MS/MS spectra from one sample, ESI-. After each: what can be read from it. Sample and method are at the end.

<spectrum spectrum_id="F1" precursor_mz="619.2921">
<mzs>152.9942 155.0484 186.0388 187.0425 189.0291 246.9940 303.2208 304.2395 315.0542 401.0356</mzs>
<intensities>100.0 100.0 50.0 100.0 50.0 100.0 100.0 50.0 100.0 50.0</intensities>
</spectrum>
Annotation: The ion is C29H48O12P-. A better scan would help confirm this. tR 3.8 min.

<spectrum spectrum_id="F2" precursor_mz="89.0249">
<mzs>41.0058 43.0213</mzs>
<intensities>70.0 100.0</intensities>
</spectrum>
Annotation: The ion is C3H5O3-. A better scan would help confirm this. tR 3.8 min.

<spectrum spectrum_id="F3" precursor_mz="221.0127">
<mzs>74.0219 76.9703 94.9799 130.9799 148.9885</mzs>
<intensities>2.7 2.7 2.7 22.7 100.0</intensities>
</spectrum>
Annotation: Likely metal adduct ion. tR 3.8 min.

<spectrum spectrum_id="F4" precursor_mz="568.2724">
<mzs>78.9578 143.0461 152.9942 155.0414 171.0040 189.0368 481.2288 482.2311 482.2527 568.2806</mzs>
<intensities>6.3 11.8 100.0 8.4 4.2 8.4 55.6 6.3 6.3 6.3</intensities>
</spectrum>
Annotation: The ion is C28H43NO9P-. Some main peaks are unassigned, so the spectrum may be mixed. tR 3.8 min.

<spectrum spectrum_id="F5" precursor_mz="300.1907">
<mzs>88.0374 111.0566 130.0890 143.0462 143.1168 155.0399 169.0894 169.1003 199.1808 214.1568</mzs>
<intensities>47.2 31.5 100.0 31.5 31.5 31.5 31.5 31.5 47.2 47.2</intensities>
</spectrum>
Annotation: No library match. No confident formula. Low-mass fragments fit 111.0566 C5H7N2O-. tR 3.9 min.

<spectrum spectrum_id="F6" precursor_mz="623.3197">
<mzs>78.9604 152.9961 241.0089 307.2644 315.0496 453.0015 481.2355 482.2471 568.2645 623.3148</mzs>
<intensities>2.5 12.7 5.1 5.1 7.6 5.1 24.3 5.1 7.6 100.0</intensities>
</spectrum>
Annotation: The ion is C29H52O12P-. A better scan would help confirm this. tR 3.9 min.

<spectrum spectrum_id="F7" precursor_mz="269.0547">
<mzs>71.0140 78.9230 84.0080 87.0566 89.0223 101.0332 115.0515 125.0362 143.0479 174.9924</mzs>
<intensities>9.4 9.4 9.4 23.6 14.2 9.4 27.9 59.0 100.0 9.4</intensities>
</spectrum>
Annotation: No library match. No confident formula. Low-mass fragments fit 87.0566 C3H7N2O-, 84.0080 C3H2NO2-, 71.0140 C3H3O2-. tR 3.9 min.

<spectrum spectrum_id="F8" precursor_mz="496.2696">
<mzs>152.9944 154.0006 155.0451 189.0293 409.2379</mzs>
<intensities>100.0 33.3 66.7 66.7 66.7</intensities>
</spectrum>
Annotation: Best ion formula, uncertain: C22H43NO9P-. A better scan would help confirm this. tR 3.9 min.

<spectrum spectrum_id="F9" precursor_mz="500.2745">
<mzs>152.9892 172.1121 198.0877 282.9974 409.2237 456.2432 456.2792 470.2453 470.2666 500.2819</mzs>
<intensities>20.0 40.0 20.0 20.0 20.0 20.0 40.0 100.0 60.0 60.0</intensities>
<ann>"" "C12H14N-" "" "" "" "" "" "C24H39O7P-•" "C24H41NO6P- (loss of CH2O)" "C25H43NO7P- (precursor)"</ann>
</spectrum>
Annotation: Best ion formula, uncertain: C25H43NO7P-. Another ion of the same compound would help confirm this. tR 3.9 min.

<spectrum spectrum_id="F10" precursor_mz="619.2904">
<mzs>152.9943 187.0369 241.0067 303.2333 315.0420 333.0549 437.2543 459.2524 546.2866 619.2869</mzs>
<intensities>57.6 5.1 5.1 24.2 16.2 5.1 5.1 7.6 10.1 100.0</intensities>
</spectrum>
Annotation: The ion is C29H48O12P-. tR 3.9 min.

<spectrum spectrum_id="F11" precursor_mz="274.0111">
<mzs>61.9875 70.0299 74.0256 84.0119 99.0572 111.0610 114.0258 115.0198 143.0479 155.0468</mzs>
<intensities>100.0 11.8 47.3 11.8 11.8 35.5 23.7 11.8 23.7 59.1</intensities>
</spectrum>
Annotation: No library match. No confident formula. Low-mass fragments fit 74.0256 C2H4NO2-, 70.0299 C3H4NO-. tR 3.9 min.

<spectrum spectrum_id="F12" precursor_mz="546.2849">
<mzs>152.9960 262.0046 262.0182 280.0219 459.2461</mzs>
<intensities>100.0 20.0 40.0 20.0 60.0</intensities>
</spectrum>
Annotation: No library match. Candidate ion formulas, none certain: C26H45NO9P- (score 0.52, explains 100%). If right, neutral C26H46NO9P, [M-H]-. Under C26H45NO9P-: fragments: 280.0219 C8H11NO8P-, 152.9960 C3H6O5P-. tR 3.9 min.

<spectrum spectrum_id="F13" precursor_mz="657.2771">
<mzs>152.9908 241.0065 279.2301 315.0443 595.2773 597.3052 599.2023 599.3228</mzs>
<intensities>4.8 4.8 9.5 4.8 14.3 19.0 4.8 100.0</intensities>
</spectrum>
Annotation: Best ion formula, uncertain: C29H51ClO12P-. Another ion of the same compound would help confirm this. Some main peaks are unassigned, so the spectrum may be mixed. tR 3.9 min.

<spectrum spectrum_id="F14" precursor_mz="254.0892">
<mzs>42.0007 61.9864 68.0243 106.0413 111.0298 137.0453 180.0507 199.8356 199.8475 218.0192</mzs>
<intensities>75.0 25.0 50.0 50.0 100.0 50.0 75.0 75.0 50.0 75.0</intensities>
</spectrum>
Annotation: Best ion formula, uncertain: C9H12N5O4-. A better scan would help confirm this. Some main peaks are unassigned, so the spectrum may be mixed. tR 3.9 min.

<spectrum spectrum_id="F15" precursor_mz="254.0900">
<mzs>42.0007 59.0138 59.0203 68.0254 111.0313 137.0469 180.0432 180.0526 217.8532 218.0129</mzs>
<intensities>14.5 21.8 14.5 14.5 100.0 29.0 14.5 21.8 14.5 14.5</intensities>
<ann>"" "C2H3O2-" "" "" "" "C5H5N4O-" "" "C6H6N5O2- (loss of C3H6O2)" "" ""</ann>
</spectrum>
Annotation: Best ion formula, uncertain: C9H12N5O4-. A better scan would help confirm this. tR 3.9 min.

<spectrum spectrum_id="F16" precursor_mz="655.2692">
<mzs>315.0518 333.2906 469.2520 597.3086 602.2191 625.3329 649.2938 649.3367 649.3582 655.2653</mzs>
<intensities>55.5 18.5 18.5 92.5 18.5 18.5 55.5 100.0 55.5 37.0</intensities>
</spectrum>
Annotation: Best ion formula, uncertain: C29H49ClO12P-. Another ion of the same compound would help confirm this. Some main peaks are unassigned, so the spectrum may be mixed. tR 3.9 min.

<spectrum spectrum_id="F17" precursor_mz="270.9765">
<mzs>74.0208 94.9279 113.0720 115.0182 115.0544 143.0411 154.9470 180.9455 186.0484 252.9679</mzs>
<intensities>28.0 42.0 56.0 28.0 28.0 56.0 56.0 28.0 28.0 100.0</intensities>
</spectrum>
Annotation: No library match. No confident formula. tR 3.9 min.

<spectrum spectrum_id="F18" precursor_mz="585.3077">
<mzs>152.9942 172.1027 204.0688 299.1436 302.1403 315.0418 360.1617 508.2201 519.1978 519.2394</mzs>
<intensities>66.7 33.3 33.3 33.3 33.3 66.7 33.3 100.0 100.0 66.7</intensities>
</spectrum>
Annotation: Best ion formula, uncertain: C26H50O12P-. A better scan would help confirm this. tR 3.9 min.

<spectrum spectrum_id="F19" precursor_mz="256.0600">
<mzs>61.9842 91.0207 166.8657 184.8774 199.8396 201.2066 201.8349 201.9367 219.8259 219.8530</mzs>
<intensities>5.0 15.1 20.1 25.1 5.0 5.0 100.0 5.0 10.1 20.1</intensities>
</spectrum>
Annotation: Best ion formula, uncertain: C8H15ClNO6-. A better scan would help confirm this. Some main peaks are unassigned, so the spectrum may be mixed. The spectrum may be mixed. tR 3.9 min.

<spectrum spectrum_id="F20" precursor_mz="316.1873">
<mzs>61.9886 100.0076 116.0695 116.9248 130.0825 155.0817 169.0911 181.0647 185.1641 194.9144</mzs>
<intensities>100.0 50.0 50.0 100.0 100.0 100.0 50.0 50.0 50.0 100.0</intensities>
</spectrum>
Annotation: Best ion formula, uncertain: C14H26N3O5-. A better scan would help confirm this. The spectrum may be mixed. tR 4.0 min.

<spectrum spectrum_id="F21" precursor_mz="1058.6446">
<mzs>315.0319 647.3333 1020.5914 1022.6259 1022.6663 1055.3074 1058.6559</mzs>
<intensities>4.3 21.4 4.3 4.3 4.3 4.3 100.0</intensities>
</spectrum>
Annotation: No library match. No confident formula. Losses from the precursor: HCl to 1022.6663, 2 H2O to 1022.6259. tR 4.0 min.

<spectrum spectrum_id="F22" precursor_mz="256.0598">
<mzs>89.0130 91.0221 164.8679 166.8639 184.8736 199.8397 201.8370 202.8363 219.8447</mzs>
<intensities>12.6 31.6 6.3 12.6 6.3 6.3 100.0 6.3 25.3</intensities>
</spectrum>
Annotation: Best ion formula, uncertain: C8H15ClNO6-. A better scan would help confirm this. Some main peaks are unassigned, so the spectrum may be mixed. The spectrum may be mixed. tR 4.0 min.

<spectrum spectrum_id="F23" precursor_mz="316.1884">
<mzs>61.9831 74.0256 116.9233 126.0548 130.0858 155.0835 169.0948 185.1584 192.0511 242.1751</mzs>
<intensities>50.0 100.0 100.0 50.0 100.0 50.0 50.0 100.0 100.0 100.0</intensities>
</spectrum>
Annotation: Best ion formula, uncertain: C14H26N3O5-. A better scan would help confirm this. The spectrum may be mixed. tR 4.0 min.

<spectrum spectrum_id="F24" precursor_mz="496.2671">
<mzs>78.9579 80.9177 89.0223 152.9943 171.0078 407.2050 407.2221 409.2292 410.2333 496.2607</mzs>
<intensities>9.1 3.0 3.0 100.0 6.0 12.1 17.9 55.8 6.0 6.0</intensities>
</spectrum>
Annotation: The ion is C22H43NO9P-. tR 4.0 min.

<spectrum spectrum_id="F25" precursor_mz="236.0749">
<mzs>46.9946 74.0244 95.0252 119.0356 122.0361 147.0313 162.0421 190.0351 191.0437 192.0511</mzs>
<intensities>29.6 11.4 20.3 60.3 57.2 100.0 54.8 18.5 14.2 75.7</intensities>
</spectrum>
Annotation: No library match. No confident formula. Low-mass fragments fit 74.0244 C2H4NO2-. tR 4.0 min.

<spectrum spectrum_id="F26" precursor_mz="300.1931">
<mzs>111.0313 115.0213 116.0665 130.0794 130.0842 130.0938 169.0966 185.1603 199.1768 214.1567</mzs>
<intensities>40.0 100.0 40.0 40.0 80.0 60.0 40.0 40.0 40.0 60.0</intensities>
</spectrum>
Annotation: Best ion formula, uncertain: C14H26N3O4-. Some main peaks are unassigned, so the spectrum may be mixed. tR 4.0 min.

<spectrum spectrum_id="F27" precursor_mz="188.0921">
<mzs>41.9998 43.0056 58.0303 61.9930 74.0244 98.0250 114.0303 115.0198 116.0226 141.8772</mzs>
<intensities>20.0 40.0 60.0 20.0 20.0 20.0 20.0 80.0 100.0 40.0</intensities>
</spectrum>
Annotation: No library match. No confident formula. Low-mass fragments fit 98.0250 C4H4NO2-, 74.0244 C2H4NO2-, 58.0303 C2H4NO-. The spectrum may be mixed. tR 4.0 min.

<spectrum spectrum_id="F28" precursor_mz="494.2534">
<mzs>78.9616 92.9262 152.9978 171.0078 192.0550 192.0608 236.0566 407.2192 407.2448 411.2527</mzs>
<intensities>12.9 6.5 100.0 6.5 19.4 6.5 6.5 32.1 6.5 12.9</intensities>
<ann>"" "" "" "" "" "" "C11H10NO5-" "C19H36O7P- (loss of C3H5NO2)" "" "C19H40O7P- (loss of C3HNO2)"</ann>
</spectrum>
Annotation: Likely the lipid LPS 16:1 (C22H42NO9P, [M-H]-). tR 4.0 min.

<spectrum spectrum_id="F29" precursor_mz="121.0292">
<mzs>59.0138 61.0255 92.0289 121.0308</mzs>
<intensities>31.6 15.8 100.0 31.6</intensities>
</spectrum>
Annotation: The ion is C7H5O2-. A better scan would help confirm this. Some main peaks are unassigned, so the spectrum may be mixed. tR 4.0 min.

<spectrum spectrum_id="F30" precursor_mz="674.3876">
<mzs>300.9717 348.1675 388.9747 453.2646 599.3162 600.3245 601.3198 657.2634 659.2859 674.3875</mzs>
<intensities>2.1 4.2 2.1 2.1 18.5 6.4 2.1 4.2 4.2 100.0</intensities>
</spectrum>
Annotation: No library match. Candidate ion formulas, none certain: C30H61NO13P- (score 0.31, explains 53%). tR 4.0 min.

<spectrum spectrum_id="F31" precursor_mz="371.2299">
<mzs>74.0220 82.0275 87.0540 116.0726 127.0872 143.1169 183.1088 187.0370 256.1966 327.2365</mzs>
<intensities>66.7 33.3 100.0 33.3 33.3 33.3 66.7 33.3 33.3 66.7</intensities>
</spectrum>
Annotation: Best ion formula, uncertain: C17H31N4O5-. tR 4.0 min.

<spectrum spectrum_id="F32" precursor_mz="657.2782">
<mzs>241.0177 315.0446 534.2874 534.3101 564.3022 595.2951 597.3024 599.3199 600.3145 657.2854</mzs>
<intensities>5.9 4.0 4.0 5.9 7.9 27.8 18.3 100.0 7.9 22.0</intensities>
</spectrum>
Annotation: Best ion formula, uncertain: C29H51ClO12P-. Another ion of the same compound would help confirm this. Some main peaks are unassigned, so the spectrum may be mixed. tR 4.0 min.

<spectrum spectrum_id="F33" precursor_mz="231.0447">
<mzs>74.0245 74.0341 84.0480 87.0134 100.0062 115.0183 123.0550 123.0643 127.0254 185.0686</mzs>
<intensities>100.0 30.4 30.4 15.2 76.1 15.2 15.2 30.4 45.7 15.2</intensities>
<ann>"C2H4NO2-" "" "" "" "" "" "" "" "" "C8H11NO4-•"</ann>
</spectrum>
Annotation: C8H11N2O4S-; most likely C8H12N2O4S as [M-H]-. No structure assigned. Likely class: Carboxylic acids and derivatives. A better scan would help confirm this. tR 4.0 min.

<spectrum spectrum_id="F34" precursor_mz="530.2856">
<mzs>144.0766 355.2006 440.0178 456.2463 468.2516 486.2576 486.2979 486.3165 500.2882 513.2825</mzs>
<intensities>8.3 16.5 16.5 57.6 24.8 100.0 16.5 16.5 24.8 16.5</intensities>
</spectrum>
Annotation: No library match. No confident formula. Losses from the precursor: CO2 to 486.2979. Low-mass fragments fit 144.0766 C5H10N3O2-. tR 4.0 min.

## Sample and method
Sample origin: Homo sapiens
Mass spectrometer: ABI Sciex 6600 TripleTOF
Study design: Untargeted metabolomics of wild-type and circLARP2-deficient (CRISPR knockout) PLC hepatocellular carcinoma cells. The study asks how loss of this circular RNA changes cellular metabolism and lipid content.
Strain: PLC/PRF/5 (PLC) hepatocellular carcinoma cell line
Genotype: wild type
Material: Cultured cells
Sample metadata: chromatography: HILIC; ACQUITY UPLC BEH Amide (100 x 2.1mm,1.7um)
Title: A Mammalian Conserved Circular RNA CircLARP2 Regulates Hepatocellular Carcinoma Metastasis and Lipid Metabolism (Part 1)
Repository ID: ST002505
